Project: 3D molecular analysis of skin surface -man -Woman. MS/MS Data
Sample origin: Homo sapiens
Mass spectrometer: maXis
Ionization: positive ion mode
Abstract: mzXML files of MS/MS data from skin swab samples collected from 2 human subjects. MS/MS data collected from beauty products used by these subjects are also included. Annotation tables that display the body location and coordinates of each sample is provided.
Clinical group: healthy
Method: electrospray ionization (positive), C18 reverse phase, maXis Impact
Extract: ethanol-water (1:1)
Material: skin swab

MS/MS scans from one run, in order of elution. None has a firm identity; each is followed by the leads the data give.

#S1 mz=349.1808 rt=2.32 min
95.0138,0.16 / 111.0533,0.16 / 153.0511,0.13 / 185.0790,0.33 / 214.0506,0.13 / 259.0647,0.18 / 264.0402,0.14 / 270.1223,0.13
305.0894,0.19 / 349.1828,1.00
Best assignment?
Best ion formula, uncertain: C14H30NaO8+. This ion alone may not settle the call. Some main peaks are unassigned, so the spectrum may be mixed.

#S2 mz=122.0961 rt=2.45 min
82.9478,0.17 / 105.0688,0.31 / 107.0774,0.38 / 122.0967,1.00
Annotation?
Ion formula C8H12N+; adduct and structure open.

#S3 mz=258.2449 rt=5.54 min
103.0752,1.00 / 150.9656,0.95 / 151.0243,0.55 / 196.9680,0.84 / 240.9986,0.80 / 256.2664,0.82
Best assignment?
Best ion formula, uncertain: C15H32NO2+.

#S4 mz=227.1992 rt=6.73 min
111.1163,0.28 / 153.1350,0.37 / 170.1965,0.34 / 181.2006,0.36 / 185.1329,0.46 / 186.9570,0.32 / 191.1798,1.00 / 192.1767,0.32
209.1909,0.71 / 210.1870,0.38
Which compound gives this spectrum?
Best ion formula, uncertain: C14H27O2+. Some main peaks are unassigned, so the spectrum may be mixed.

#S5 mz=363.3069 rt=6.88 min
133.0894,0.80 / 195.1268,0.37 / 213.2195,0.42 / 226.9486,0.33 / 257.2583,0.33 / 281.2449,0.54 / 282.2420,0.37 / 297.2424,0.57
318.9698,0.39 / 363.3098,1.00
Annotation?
Best ion formula, uncertain: C20H43O5+. This scan alone may not settle the call. Some main peaks are unassigned, so the spectrum may be mixed.

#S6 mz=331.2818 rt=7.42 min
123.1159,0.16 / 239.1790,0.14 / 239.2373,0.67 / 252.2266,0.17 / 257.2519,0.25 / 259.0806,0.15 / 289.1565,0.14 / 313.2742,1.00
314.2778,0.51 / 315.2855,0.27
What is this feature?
Tentatively the lipid MG 16:0 (C19H38O4, [M+H]+). Some main peaks are unassigned, so the spectrum may be mixed.
